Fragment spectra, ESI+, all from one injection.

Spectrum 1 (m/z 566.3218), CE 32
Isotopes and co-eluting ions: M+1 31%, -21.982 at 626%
strong (>30%): 104.1069 [C5H14NO+] 146.9817 [C2H5NaO4P+] 507.2485 [C25H41NaO7P+]
medium (5-30%): 80.9475 86.0966 [C5H12N+] 383.2564 566.3228 [C28H50NNaO7P+ (precursor)]
weak (<5%): 81.0694 91.0536 123.8907
What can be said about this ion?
A weak lead: LPC 20:4, C28H50NO7P, [M+Na]+. Elutes at 15.4 min.

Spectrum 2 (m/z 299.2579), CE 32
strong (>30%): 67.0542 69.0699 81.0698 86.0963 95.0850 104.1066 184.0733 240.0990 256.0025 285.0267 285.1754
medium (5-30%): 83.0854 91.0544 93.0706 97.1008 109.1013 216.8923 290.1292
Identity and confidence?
Fragments with one fitting formula: 109.1013 C8H13+, 97.1008 C7H13+, 95.0850 C7H11+, 91.0544 C7H7+, 86.0963 C5H12N+, 83.0854 C6H11+, 81.0698 C6H9+, 69.0699 C5H9+, 67.0542 C5H7+. Often a marker: 91.0544 (benzyl or tropylium); isomers are possible. Formula: undetermined. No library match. The spectrum may be mixed. Elutes at 15.4 min.

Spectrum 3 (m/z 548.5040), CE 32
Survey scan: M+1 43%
strong (>30%): 107.0493 [C7H7O+] 149.0601 [C9H9O2+]
medium (5-30%): 57.0707 [C4H9+] 80.9480 163.1122 [C11H15O+] 167.0702 [C9H11O3+] 219.1762 419.3507
weak (<5%): 267.1047
Annotation?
Likely Irganox 1076, CCCCCCCCCCCCCCCCCCOC(=O)CCc1cc(C(C)(C)C)c(O)c(C(C)(C)C)c1 or a close isomer (C35H62O3, [M+NH4]+). Class: Fatty Acyls. Elutes at 15.4 min.
Ranked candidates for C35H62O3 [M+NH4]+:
- Irganox 1076, CCCCCCCCCCCCCCCCCCOC(=O)CCc1cc(C(C)(C)C)c(O)c(C(C)(C)C)c1 0.82
- none of these 0.18

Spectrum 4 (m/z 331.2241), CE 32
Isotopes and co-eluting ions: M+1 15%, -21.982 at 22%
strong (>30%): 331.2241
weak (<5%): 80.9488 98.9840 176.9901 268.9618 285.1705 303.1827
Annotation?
Tentative composition C19H32NaO3+. Another ion of the same compound would help confirm this. Elutes at 15.4 min.

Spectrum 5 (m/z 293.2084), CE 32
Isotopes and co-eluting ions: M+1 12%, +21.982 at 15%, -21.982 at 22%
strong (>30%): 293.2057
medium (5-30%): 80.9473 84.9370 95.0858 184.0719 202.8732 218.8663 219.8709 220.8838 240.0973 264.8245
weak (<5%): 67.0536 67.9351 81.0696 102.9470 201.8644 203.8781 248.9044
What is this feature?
Likely inorganic or metal-containing ion. This scan alone may not settle the call. Elutes at 15.4 min.

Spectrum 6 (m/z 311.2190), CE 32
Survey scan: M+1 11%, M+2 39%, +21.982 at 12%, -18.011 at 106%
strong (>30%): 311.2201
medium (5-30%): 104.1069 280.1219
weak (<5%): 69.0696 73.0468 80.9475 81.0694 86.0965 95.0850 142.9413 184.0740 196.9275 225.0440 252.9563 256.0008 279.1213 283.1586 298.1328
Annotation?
Fragments with one fitting formula: 104.1069 C5H14NO+, 86.0965 C5H12N+, 81.0694 C6H9+, 69.0696 C5H9+. Often a marker: 104.1069 (choline); isomers are possible. Formula: undetermined. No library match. Elutes at 15.4 min.

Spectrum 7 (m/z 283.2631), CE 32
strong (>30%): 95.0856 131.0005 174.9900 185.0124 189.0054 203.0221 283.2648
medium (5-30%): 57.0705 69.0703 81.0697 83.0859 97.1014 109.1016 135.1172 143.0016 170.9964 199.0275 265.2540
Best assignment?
The ion is C18H35O2+. The spectrum may be mixed. Elutes at 15.4 min.

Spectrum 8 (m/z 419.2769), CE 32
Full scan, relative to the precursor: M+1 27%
strong (>30%): 107.0492 [C7H7O+] 419.2784 [C23H40NaO5+ (precursor)]
medium (5-30%): 149.0596 [C9H9O2+]
weak (<5%): 67.9354 69.0699 70.8925 104.1060 149.0243 280.2134 373.1979
Annotation?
Tentative composition C23H40NaO5+. Another ion of the same compound would help confirm this. Elutes at 15.4 min.

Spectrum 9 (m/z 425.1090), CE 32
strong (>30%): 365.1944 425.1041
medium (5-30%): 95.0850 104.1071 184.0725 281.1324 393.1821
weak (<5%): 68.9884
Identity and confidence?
Fragments with one fitting formula: 104.1071 C5H14NO+, 95.0850 C7H11+. Formula: undetermined. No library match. The spectrum may be mixed. Elutes at 15.4 min.

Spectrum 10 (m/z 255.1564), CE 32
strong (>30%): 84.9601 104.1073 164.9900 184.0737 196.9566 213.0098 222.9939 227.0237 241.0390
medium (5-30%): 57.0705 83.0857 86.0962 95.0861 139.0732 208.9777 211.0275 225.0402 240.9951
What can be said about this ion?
Fragments with one fitting formula: 104.1073 C5H14NO+, 86.0962 C5H12N+, 83.0857 C6H11+, 57.0705 C4H9+. Often a marker: 104.1073 (choline); isomers are possible. Formula: undetermined. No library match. The spectrum may be mixed. Elutes at 15.4 min.

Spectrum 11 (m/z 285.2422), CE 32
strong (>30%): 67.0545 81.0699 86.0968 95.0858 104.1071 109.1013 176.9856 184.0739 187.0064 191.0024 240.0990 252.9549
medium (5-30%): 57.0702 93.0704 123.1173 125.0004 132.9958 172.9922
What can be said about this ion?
Fragments with one fitting formula: 123.1173 C9H15+, 109.1013 C8H13+, 95.0858 C7H11+, 81.0699 C6H9+, 67.0545 C5H7+, 57.0702 C4H9+. Formula: undetermined. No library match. The spectrum may be mixed. Elutes at 15.4 min.

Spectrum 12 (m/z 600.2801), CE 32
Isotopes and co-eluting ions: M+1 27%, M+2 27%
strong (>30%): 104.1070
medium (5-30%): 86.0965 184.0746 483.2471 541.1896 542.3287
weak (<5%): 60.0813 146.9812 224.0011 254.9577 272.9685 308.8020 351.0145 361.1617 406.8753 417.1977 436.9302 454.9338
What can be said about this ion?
Fragments with one fitting formula: 104.1070 C5H14NO+, 86.0965 C5H12N+. Often a marker: 104.1070 (choline); isomers are possible. Formula: undetermined. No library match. Elutes at 15.4 min.

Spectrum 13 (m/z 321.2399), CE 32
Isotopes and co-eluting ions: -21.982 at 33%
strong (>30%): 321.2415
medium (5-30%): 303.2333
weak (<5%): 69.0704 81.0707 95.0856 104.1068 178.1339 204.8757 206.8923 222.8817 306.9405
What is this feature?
Tentative composition C18H34NaO3+. This scan alone may not settle the call. Elutes at 15.4 min.

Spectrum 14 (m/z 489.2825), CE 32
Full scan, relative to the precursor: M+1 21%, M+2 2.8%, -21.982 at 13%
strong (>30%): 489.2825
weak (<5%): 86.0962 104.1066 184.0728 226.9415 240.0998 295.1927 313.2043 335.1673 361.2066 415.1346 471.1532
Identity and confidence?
Fragments with one fitting formula: 104.1066 C5H14NO+, 86.0962 C5H12N+. Often a marker: 104.1066 (choline); isomers are possible. Formula: undetermined. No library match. Elutes at 15.5 min.

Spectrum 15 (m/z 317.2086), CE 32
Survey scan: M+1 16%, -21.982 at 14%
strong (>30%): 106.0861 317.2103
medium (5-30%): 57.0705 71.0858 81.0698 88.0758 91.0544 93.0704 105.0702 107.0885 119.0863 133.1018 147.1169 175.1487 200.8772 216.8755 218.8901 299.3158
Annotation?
Fragments with one fitting formula: 147.1169 C11H15+, 106.0861 C4H12NO2+, 105.0702 C8H9+, 93.0704 C7H9+, 91.0544 C7H7+, 88.0758 C4H10NO+, 81.0698 C6H9+, 71.0858 C5H11+, 57.0705 C4H9+. Often a marker: 91.0544 (benzyl or tropylium); isomers are possible. Formula: undetermined. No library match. Elutes at 15.5 min.

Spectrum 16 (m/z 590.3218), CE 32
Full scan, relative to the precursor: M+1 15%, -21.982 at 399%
strong (>30%): 104.1070 [C5H14NO+] 531.2484 [C27H41NaO7P+]
medium (5-30%): 86.0964 [C5H12N+] 146.9817 [C2H5NaO4P+] 240.1000 277.9668 478.3281 590.3241 [C30H50NNaO7P+ (precursor)]
weak (<5%): 60.0811 184.0731 295.9801
What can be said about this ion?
A weak lead: LPC 22:6, C30H50NO7P, [M+Na]+. Elutes at 15.5 min.

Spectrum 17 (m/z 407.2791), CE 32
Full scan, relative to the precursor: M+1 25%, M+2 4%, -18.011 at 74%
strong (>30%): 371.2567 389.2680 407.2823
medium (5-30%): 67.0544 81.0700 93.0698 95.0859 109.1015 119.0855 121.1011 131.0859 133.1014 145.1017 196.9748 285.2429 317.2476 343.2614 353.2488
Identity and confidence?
Mass differences fit H2O to 389.2680. Fragments with one fitting formula: 145.1017 C11H13+, 133.1014 C10H13+, 131.0859 C10H11+, 121.1011 C9H13+, 119.0855 C9H11+, 109.1015 C8H13+, 95.0859 C7H11+, 93.0698 C7H9+, 81.0700 C6H9+, 67.0544 C5H7+. Formula: undetermined. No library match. Elutes at 15.5 min.

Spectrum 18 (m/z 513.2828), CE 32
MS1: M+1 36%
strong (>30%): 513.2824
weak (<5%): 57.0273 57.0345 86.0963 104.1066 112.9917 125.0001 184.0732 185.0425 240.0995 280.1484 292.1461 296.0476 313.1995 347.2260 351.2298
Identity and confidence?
Mass differences fit C6H10O5 to 351.2298. Fragments with one fitting formula: 104.1066 C5H14NO+, 86.0963 C5H12N+. Often a marker: 104.1066 (choline); isomers are possible. Formula: undetermined. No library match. Elutes at 15.5 min.

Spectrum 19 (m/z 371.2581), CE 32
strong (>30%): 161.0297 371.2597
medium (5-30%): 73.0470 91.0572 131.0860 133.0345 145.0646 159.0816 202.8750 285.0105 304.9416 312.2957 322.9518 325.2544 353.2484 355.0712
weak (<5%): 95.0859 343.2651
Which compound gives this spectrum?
The ion is C24H35O3+. This scan alone may not settle the call. Some main peaks are unassigned, so the spectrum may be mixed. The spectrum may be mixed. Elutes at 15.5 min.

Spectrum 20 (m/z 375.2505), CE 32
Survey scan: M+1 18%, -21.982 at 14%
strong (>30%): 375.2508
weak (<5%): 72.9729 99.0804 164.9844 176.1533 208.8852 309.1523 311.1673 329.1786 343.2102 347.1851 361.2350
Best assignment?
The ion is C21H36NaO4+. Another ion of the same compound would help confirm this. Elutes at 15.5 min.

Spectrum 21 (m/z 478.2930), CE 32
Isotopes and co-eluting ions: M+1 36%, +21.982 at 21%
strong (>30%): 86.0964 [C5H12N+] 125.0001 [C2H6O4P+] 163.0158 [C5H8O4P+] 337.2737 [C21H37O3+]
medium (5-30%): 62.0602 [C2H8NO+] 67.0544 [C5H7+] 71.0859 [C5H11+] 81.0698 [C6H9+] 95.0855 [C7H11+] 104.1080 [C5H14NO+] 163.0439 184.0734 [C5H15NO4P+] 198.0891 [C6H17NO4P+] 216.0988 [C6H19NO5P+] 240.0980 263.2357 306.2810 419.2574 [C21H40O6P+]
Identity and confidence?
Tentative composition C23H45NO7P+. Class: Glycerophospholipids. Elutes at 15.5 min.

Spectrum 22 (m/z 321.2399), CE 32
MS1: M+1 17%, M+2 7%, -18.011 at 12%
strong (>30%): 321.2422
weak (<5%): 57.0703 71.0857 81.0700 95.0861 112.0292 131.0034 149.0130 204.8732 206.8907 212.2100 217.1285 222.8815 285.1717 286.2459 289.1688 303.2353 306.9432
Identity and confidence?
Fragments with one fitting formula: 95.0861 C7H11+, 81.0700 C6H9+, 71.0857 C5H11+, 57.0703 C4H9+. Formula: undetermined. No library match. Elutes at 15.5 min.

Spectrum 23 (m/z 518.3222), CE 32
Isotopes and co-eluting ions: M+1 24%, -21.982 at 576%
strong (>30%): 146.9819 [C2H5NaO4P+] 313.2740 [C19H37O3+] 459.2485 [C21H41NaO7P+] 518.3226 [C24H50NNaO7P+ (precursor)]
medium (5-30%): 57.0699 [C4H9+] 71.0857 [C5H11+] 85.1010 [C6H13+] 86.0966 [C5H12N+] 95.0863 [C7H11+]
weak (<5%): 57.0339 69.0702 81.0702 83.0855 104.1072 109.1013 239.2363 257.2487
What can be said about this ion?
Likely the lipid LPC 16:0 (C24H50NO7P, [M+Na]+). Elutes at 15.5 min.

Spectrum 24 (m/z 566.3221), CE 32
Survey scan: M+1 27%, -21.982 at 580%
strong (>30%): 104.1070 [C5H14NO+] 507.2487 [C25H41NaO7P+]
medium (5-30%): 86.0963 [C5H12N+] 146.9814 [C2H5NaO4P+] 566.3215 [C28H50NNaO7P+ (precursor)]
weak (<5%): 383.2515
Which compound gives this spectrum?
A weak lead: LPC 20:4, C28H50NO7P, [M+Na]+. Elutes at 15.5 min.

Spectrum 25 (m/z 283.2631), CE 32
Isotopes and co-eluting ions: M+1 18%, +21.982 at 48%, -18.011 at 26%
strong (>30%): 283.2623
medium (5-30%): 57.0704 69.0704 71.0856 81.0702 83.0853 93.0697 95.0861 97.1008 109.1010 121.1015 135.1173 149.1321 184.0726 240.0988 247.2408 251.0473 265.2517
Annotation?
Mass differences fit H2O to 265.2517. Fragments with one fitting formula: 109.1010 C8H13+, 97.1008 C7H13+, 95.0861 C7H11+, 83.0853 C6H11+, 81.0702 C6H9+, 71.0856 C5H11+, 69.0704 C5H9+, 57.0704 C4H9+. Formula: undetermined. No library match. Elutes at 15.6 min.

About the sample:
Source: Homo sapiens
Instrument: Thermo Q Exactive HF-X Orbitrap
Sample: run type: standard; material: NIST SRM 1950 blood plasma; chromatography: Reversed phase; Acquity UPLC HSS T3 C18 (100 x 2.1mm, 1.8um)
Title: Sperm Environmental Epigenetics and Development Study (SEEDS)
